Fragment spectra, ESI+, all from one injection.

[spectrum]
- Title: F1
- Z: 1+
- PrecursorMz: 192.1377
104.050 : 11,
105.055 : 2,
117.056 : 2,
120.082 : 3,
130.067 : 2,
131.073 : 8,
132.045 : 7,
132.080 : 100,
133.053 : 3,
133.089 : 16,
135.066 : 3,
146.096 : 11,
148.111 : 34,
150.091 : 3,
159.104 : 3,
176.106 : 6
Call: Likely formula C12H17NO ([M+H]+, ion C12H18NO+). tR 139 s.
Peaks:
- 104.050: C7H6N+ (C5H12O lost)
- 132.080: C9H10N+ (C3H8O lost)
- 146.096: C10H12N+ (C2H6O lost)
- 148.111: C10H14N+ (C2H4O lost)
- 176.106: C11H14NO+ (CH4 lost)

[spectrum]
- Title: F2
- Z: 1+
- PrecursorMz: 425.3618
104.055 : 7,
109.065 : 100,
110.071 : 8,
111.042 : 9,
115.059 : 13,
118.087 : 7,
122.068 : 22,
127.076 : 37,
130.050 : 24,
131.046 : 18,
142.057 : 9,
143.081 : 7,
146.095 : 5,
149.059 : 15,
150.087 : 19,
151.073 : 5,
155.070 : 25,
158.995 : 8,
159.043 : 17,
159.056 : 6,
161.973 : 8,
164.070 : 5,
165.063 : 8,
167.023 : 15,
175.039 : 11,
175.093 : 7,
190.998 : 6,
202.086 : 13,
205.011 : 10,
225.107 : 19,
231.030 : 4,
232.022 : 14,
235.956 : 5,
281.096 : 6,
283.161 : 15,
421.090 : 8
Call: Tentatively DINCH, CC(C)CCCCCCOC(=O)C1CCCCC1C(=O)OCCCCCCC(C)C (C26H48O4, [M+H]+). tR 139 s.
Peaks:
- 109.065: C7H9O+
- 127.076: C7H11O2+
- 149.059: C9H9O2+
- 155.070: C8H11O3+
Ranked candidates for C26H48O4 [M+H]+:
- DINCH, CC(C)CCCCCCOC(=O)C1CCCCC1C(=O)OCCCCCCC(C)C 0.56
- not listed 0.44

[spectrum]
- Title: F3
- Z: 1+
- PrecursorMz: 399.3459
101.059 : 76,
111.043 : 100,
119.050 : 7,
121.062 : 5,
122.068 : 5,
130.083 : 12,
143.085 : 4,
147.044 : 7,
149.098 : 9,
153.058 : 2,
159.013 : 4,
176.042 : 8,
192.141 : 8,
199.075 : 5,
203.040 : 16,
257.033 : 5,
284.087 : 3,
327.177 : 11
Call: Best ion formula, uncertain: C24H47O4+. tR 140 s.
Peaks:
- 101.059: C5H9O2+
- 111.043: C6H7O2+
- 119.050: C8H7O+
Ranked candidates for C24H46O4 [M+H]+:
- bis(7-methyloctyl) hexanedioate, CC(C)CCCCCCOC(=O)CCCCC(=O)OCCCCCCC(C)C 0.30
- 6-octadecoxy-6-oxohexanoic acid, CCCCCCCCCCCCCCCCCCOC(=O)CCCCC(=O)O 0.04
- dinonyl hexanedioate, CCCCCCCCCOC(=O)CCCCC(=O)OCCCCCCCCC 0.03
- not listed 0.63

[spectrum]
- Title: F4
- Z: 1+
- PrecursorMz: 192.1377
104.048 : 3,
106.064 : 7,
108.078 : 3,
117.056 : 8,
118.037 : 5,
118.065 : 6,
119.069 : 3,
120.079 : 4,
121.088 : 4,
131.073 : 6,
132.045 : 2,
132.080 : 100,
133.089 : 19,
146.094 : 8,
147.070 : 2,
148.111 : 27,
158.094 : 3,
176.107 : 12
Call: Likely formula C12H17NO ([M+H]+, ion C12H18NO+). tR 140 s.
Peaks:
- 106.064: C7H8N+ (C5H10O lost)
- 118.065: C8H8N+ (C4H10O lost)
- 132.080: C9H10N+ (C3H8O lost)
- 148.111: C10H14N+ (C2H4O lost)
- 176.107: C11H14NO+ (CH4 lost)

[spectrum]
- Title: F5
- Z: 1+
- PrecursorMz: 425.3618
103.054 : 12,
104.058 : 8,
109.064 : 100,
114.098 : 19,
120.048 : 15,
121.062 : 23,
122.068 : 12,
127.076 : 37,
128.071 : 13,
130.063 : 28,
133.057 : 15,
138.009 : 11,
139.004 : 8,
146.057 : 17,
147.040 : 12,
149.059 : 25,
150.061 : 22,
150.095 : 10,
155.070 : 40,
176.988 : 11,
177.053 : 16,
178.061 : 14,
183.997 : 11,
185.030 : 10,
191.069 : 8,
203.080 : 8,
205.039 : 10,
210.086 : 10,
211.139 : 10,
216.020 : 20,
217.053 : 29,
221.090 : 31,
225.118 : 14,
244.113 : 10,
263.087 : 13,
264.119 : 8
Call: Tentatively DINCH, CC(C)CCCCCCOC(=O)C1CCCCC1C(=O)OCCCCCCC(C)C (C26H48O4, [M+H]+). tR 140 s.

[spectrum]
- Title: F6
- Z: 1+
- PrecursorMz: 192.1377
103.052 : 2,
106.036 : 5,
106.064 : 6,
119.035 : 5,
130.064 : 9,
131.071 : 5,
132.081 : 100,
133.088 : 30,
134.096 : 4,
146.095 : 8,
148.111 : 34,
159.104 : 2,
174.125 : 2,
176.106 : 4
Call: Likely formula C12H17NO ([M+H]+, ion C12H18NO+). tR 140 s.
Peaks:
- 106.064: C7H8N+ (C5H10O lost)
- 130.064: C9H8N+ (C3H10O lost)
- 132.081: C9H10N+ (C3H8O lost)
- 134.096: C9H12N+ (C3H6O lost)
- 146.095: C10H12N+ (C2H6O lost)
- 148.111: C10H14N+ (C2H4O lost)
- 176.106: C11H14NO+ (CH4 lost)

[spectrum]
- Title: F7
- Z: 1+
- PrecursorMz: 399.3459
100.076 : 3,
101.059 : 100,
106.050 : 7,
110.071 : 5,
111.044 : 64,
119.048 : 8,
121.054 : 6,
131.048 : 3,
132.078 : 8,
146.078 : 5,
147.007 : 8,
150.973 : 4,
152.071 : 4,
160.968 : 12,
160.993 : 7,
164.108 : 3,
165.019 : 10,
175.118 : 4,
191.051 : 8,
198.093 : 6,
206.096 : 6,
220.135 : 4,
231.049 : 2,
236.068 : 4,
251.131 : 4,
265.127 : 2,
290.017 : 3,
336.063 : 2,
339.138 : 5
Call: Best ion formula, uncertain: C24H47O4+. Class: Fatty Acyls. tR 141 s.
Peaks:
- 101.059: C5H9O2+
- 111.044: C6H7O2+
- 119.048: C8H7O+
Ranked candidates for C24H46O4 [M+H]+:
- bis(7-methyloctyl) hexanedioate, CC(C)CCCCCCOC(=O)CCCCC(=O)OCCCCCCC(C)C 0.15
- 6-octadecoxy-6-oxohexanoic acid, CCCCCCCCCCCCCCCCCCOC(=O)CCCCC(=O)O 0.07
- dinonyl hexanedioate, CCCCCCCCCOC(=O)CCCCC(=O)OCCCCCCCCC 0.04
- 6-(16-methylheptadecoxy)-6-oxohexanoic acid, CC(C)CCCCCCCCCCCCCCCOC(=O)CCCCC(=O)O 0.04
- not listed 0.70

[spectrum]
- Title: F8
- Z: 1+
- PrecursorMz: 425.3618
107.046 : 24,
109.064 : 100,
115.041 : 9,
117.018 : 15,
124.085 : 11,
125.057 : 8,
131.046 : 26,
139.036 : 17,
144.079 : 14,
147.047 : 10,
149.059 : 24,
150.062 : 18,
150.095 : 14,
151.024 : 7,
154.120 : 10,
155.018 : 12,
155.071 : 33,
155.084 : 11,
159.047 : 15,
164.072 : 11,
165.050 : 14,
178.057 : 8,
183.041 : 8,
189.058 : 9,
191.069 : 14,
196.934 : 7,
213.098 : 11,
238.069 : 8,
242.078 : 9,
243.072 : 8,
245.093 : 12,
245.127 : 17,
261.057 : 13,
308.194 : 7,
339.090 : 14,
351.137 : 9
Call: Tentatively DINCH, CC(C)CCCCCCOC(=O)C1CCCCC1C(=O)OCCCCCCC(C)C (C26H48O4, [M+H]+). Much of the strong signal is not assigned to this ion. tR 141 s.

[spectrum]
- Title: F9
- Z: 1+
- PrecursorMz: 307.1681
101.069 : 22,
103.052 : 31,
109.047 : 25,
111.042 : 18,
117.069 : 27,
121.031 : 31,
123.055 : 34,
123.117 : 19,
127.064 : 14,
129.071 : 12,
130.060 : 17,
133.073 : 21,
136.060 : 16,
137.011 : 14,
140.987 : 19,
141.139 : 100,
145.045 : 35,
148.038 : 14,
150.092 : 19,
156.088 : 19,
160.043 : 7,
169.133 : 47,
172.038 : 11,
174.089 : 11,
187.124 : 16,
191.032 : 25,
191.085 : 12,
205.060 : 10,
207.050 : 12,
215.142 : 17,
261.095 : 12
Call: Small ions: 141.139 C8H17N2+, 123.117 C9H15+. No formula scored well. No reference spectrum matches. tR 142 s.

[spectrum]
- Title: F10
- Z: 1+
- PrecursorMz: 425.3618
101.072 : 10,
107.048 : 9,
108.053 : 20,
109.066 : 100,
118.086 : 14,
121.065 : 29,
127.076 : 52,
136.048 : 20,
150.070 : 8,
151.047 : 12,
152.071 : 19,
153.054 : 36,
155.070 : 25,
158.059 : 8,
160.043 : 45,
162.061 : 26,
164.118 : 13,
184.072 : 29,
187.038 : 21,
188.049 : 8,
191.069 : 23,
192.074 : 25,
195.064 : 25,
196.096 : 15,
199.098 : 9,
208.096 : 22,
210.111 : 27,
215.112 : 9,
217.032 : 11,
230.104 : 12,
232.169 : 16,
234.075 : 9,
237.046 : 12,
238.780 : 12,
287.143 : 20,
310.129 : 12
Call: Best ion formula, uncertain: C26H49O4+. tR 143 s.

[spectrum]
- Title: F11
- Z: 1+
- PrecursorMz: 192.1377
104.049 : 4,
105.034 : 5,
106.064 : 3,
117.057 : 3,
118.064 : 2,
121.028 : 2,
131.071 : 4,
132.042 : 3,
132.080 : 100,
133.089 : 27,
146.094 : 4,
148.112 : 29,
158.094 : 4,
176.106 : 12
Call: Likely formula C12H17NO ([M+H]+, ion C12H18NO+). tR 143 s.
Peaks:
- 104.049: C7H6N+ (C5H12O lost)
- 105.034: C7H5O+ (C5H13N lost)
- 132.080: C9H10N+ (C3H8O lost)
- 148.112: C10H14N+ (C2H4O lost)
- 176.106: C11H14NO+ (CH4 lost)

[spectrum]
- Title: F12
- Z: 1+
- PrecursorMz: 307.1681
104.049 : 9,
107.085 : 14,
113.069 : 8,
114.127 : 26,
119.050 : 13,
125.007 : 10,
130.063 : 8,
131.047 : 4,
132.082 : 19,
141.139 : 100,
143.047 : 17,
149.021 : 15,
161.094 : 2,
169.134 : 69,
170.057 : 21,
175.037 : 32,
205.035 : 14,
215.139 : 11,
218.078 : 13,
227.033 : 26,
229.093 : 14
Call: Small ions: 169.134 C9H17N2O+, 141.139 C8H17N2+, 114.127 C7H16N+. No formula scored well. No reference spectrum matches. tR 143 s.

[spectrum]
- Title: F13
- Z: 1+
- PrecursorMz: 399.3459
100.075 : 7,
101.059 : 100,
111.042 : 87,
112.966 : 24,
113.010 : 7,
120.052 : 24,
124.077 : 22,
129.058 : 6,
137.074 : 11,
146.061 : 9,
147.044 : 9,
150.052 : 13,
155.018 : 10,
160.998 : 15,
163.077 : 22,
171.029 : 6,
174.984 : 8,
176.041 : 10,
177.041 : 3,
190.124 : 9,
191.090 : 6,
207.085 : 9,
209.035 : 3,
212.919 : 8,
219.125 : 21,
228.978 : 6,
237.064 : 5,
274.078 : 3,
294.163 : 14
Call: Best ion formula, uncertain: C24H47O4+. Class: Fatty Acyls. tR 144 s.
Peaks:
- 101.059: C5H9O2+
- 111.042: C6H7O2+
Ranked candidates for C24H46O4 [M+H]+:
- bis(7-methyloctyl) hexanedioate, CC(C)CCCCCCOC(=O)CCCCC(=O)OCCCCCCC(C)C 0.15
- dinonyl hexanedioate, CCCCCCCCCOC(=O)CCCCC(=O)OCCCCCCCCC 0.05
- 6-octadecoxy-6-oxohexanoic acid, CCCCCCCCCCCCCCCCCCOC(=O)CCCCC(=O)O 0.05
- 6-(16-methylheptadecoxy)-6-oxohexanoic acid, CC(C)CCCCCCCCCCCCCCCOC(=O)CCCCC(=O)O 0.03
- 6-O-decyl 1-O-octyl hexanedioate, CCCCCCCCCCOC(=O)CCCCC(=O)OCCCCCCCC 0.03
- not listed 0.69

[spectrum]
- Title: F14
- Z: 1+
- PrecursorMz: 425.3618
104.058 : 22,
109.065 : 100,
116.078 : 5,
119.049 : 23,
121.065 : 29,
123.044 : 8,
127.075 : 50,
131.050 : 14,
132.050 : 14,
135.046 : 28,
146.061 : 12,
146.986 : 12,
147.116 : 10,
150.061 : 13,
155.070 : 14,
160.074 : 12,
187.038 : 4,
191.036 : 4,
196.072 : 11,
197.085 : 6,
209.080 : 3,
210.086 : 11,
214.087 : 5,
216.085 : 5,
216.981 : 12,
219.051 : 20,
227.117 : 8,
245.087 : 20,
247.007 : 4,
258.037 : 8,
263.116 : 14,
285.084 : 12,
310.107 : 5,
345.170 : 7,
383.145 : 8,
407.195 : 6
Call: Tentatively DINCH, CC(C)CCCCCCOC(=O)C1CCCCC1C(=O)OCCCCCCC(C)C (C26H48O4, [M+H]+). tR 144 s.
Peaks:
- 109.065: C7H9O+
- 119.049: C8H7O+
- 121.065: C8H9O+
- 123.044: C7H7O2+
- 127.075: C7H11O2+
- 147.116: C11H15+
- 155.070: C8H11O3+
Ranked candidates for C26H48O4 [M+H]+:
- DINCH, CC(C)CCCCCCOC(=O)C1CCCCC1C(=O)OCCCCCCC(C)C 0.56
- not listed 0.44

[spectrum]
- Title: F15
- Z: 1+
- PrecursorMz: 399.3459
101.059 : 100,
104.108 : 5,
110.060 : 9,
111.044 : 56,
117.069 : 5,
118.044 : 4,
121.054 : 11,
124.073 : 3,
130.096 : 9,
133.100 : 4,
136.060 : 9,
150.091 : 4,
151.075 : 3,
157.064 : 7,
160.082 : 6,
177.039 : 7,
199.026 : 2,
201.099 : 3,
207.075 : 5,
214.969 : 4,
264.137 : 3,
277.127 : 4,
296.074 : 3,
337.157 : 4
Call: Tentative formulas, best first: C24H47O4+ 0.60. If right, neutral C24H46O4, [M+H]+. Under C24H47O4+: peaks explained: 117.069 C9H9+, 111.044 C6H7O2+, 101.059 C5H9O2+. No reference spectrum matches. tR 144 s.

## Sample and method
Organism: Oldenlandia diffusa
Acquired on: 6545 Q-TOF LC/MS
Preparation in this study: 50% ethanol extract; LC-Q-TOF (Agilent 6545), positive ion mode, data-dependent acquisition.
Material: herbal medicine (traditional Chinese medicine) extract
Extract: 50% ethanol
Title: TCM BHSSC 50% EtOH extract Positive ion data
